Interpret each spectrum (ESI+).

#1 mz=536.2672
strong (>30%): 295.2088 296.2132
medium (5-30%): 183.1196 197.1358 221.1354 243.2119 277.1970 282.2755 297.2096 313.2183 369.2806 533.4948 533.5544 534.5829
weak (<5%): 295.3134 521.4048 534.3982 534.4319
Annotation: Formula candidates: C28H42NO7S+ (58% of fragment height). Eluted at 10.5 min.

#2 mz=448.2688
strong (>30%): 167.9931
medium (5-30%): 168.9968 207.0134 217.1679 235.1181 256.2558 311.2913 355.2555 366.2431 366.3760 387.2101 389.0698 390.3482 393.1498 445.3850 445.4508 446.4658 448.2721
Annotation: Best ion formula, uncertain: C25H38NO6+. Eluted at 10.5 min.

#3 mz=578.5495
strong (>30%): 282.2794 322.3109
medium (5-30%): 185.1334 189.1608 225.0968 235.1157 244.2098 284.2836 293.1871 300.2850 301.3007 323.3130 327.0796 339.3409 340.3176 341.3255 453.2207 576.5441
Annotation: Ion C37H72NO3+, likely [M+H]+ of C37H71NO3; structure open. Likely class: Sphingolipids. Eluted at 10.4 min.
Fragment ions: 282.2794 C18H36NO+; 322.3109 C21H40NO+

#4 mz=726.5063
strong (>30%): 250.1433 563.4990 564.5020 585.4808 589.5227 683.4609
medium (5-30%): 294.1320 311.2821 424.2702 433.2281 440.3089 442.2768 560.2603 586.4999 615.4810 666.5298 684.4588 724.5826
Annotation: Best ion formula, uncertain: C40H73NO8P+. This scan alone may not settle the call. Eluted at 10.4 min.

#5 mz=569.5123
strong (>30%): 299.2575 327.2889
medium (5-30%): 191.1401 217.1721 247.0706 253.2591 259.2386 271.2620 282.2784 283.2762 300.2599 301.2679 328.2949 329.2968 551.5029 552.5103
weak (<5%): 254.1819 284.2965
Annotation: Best ion formula, uncertain: C35H69O5+. Eluted at 10.3 min.
Fragment ions: 271.2620 C17H35O2+; 299.2575 C18H35O3+; 327.2889 C20H39O3+; 551.5029 C35H67O4+

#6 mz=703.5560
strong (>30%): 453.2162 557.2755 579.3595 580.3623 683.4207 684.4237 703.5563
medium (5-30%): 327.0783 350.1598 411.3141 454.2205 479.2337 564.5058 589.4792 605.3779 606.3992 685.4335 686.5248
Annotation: Best ion formula, uncertain: C40H76N2NaO6+. Another ion of the same compound would help confirm this. Some main peaks are unassigned, so the spectrum may be mixed. Eluted at 11.2 min.

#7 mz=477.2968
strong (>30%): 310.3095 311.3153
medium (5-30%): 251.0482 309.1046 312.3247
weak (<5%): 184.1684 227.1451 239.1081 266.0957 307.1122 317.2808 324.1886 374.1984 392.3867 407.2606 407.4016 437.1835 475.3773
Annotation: Best ion formula, uncertain: C29H42NaO4+. Another ion of the same compound would help confirm this. Some main peaks are unassigned, so the spectrum may be mixed. Eluted at 9.9 min.

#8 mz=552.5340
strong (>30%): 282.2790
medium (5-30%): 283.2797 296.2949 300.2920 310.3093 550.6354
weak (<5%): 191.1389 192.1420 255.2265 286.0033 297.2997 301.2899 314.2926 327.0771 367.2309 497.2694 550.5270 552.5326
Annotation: Likely the lipid Cer 35:1;O2 (C35H69NO3, [M+H]+). Eluted at 10.0 min.
Fragment ions: 282.2790 C18H36NO+; 296.2949 C19H38NO+; 310.3093 C20H40NO+; 552.5326 C35H70NO3+ (precursor)

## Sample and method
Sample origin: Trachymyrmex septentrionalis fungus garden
Mass spectrometer: maXis
This injection: method: C18 reversed phase, ESI, maXis Q-TOF; material: fungus garden; extract: dichloromethane/methanol
Title: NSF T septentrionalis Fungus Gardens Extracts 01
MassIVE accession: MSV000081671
